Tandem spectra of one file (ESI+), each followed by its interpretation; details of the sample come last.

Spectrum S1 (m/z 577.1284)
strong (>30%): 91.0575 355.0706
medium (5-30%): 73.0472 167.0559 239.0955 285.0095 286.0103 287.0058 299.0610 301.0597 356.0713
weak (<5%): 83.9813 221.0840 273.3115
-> Reads as siloxane background ion. Observed at 60 s.

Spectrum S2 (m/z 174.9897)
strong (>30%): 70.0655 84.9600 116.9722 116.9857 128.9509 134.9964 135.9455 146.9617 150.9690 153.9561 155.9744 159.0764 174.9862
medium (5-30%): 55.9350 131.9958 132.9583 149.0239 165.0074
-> Reads as inorganic or metal-containing ion. Observed at 61 s.

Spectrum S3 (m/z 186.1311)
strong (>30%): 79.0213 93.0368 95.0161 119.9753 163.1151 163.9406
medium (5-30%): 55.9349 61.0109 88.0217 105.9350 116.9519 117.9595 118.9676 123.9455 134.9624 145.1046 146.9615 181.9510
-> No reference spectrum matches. Formula: undetermined. Observed at 61 s.

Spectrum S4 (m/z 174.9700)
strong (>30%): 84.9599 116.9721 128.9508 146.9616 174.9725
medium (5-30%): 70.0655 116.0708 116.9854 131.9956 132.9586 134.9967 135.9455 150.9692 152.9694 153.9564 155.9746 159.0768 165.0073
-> Reads as inorganic or metal-containing ion. Observed at 61 s.

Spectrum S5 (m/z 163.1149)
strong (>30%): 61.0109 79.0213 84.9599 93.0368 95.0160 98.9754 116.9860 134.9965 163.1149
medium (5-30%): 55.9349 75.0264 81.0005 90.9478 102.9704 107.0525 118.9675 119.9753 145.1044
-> Ion formula probably C8H19OS+. A better scan would help confirm this. Much of the strong signal is not assigned to this ion. Observed at 63 s.

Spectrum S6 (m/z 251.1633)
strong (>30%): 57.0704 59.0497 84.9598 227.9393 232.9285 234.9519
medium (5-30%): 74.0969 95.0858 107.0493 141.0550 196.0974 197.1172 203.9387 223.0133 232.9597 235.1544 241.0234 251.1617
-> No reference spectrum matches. Formula: undetermined. Fragments with one fitting formula: 141.0550 C7H9O3+, 95.0858 C7H11+, 74.0969 C4H12N+, 59.0497 C3H7O+, 57.0704 C4H9+. Observed at 64 s.

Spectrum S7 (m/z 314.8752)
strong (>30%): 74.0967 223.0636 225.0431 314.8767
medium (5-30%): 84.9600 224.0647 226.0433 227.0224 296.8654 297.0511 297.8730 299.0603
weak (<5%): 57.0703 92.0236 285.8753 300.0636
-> Reads as siloxane background ion. Observed at 64 s.

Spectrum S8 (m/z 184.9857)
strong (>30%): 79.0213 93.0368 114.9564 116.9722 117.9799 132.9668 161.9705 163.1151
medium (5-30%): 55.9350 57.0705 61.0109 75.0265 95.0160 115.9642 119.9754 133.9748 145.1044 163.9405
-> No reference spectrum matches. Formula: undetermined. Observed at 65 s.

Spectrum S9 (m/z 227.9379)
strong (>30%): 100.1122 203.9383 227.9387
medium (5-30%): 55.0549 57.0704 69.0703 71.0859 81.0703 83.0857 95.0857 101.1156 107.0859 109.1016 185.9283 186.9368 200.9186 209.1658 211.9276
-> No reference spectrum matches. Formula: undetermined. Mass differences fit C2H2O to 185.9283. Observed at 66 s.

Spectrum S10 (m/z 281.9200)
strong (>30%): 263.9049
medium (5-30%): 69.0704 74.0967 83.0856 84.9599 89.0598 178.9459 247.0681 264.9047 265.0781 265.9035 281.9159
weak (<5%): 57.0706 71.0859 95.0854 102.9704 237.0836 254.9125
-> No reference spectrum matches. Formula: undetermined. Fragments with one fitting formula: 74.0967 C4H12N+, 69.0704 C5H9+. Observed at 67 s.

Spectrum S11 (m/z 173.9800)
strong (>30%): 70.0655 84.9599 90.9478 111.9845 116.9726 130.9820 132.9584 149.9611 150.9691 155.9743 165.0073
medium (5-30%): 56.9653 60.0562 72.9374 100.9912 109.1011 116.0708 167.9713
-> Reads as inorganic or metal-containing ion. Observed at 67 s.

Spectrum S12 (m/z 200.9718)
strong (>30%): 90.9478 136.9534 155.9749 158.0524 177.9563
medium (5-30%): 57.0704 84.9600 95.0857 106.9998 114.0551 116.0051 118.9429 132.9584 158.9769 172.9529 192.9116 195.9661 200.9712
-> Reads as inorganic or metal-containing ion. Observed at 69 s.

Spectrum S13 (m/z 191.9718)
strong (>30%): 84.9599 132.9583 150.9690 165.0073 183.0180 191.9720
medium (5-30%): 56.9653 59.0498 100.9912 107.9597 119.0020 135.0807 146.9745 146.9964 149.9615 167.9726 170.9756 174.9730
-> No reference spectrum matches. Formula: undetermined. Mass differences fit C2H2O to 149.9615. Observed at 69 s.

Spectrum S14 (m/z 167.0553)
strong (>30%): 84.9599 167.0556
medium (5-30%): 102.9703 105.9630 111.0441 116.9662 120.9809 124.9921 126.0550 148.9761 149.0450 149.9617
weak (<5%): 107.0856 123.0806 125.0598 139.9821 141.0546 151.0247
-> Ion formula probably C6H7N4O2+. This spectrum alone may not be enough to confirm it. Much of the strong signal is not assigned to this ion. Observed at 70 s.

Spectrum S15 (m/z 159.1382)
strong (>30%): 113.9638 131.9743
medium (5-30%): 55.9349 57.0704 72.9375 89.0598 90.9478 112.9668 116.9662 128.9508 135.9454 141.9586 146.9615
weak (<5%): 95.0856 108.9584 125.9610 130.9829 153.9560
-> Ion C9H19O2+, likely [M+H]+ of C9H18O2; structure open. Much of the strong signal is not assigned to this ion. Observed at 70 s.

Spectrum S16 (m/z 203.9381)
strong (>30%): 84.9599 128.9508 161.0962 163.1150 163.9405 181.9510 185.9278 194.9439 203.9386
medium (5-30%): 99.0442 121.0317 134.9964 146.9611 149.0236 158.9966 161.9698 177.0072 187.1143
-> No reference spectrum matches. Formula: undetermined. Mass differences fit H2O to 185.9278. Observed at 72 s.

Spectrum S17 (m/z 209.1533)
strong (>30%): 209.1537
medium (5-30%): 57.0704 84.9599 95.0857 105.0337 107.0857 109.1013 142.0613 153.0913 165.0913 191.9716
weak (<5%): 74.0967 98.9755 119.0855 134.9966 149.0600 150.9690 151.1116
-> Ion C13H21O2+, likely [M+H]+ of C13H20O2; structure open. Observed at 73 s.
Annotated peaks: 209.1537 C13H21O2+ (precursor); 165.0913 C10H13O2+ (C3H8 lost); 153.0913 C9H13O2+ (C4H8 lost); 151.1116 C10H15O+ (C3H6O lost); 119.0855 C9H11+ (C4H10O2 lost); 109.1013 C8H13+ (C5H8O2 lost); 107.0857 C8H11+ (C5H10O2 lost); 105.0337 C7H5O+ (C6H16O lost); 95.0857 C7H11+ (C6H10O2 lost); 57.0704 C4H9+ (C9H12O2 lost)

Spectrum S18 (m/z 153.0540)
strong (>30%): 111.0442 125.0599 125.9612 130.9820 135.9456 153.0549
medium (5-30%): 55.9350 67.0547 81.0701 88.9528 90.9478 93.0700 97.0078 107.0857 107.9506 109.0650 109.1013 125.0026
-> Ion formula probably C8H9O3+. Observed at 74 s.

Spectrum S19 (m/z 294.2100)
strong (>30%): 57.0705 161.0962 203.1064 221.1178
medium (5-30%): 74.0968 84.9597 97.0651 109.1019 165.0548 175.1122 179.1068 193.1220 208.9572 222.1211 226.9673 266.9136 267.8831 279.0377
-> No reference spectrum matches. Formula: undetermined. Fragments with one fitting formula: 74.0968 C4H12N+, 57.0705 C4H9+. Observed at 74 s.

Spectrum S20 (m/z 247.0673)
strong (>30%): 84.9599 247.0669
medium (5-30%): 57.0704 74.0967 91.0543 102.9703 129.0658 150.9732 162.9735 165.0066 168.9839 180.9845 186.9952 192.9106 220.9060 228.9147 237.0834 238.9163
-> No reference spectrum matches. Formula: undetermined. Fragments with one fitting formula: 129.0658 C5H9N2O2+, 91.0543 C7H7+. Possible markers: 91.0543 (benzyl or tropylium). Observed at 74 s.

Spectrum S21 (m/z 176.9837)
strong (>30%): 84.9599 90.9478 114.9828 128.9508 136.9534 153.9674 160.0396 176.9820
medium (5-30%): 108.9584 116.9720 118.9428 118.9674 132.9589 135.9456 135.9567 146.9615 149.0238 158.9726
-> Reads as inorganic or metal-containing ion. Observed at 75 s.

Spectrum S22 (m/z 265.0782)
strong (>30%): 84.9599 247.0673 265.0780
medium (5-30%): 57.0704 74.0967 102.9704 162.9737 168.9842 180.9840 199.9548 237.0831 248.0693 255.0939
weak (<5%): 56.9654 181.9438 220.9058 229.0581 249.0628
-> Likely calcium adduct ion: CaC9H21O4S+. Observed at 76 s.

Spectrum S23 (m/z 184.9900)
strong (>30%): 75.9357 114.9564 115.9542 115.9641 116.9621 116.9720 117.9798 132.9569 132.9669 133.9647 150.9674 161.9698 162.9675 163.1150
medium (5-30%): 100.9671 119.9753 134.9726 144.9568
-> Reads as inorganic or metal-containing ion. Observed at 76 s.

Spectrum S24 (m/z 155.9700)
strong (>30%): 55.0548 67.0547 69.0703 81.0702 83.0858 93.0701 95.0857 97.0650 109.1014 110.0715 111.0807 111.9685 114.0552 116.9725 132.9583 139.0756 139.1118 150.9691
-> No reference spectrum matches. Formula: undetermined. Observed at 76 s.

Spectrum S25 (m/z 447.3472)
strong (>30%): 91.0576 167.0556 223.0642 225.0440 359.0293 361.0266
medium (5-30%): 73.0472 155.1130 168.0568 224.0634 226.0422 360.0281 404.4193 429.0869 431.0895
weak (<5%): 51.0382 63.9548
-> Reads as siloxane background ion. Observed at 77 s.

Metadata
Mass spectrometer: Q Exactive
Preparation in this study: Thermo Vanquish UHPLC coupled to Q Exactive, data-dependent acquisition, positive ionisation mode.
Method: Q Exactive, Vanquish, DDA, positive mode
Project: cyclic peptide 94NPD2 - positive mode
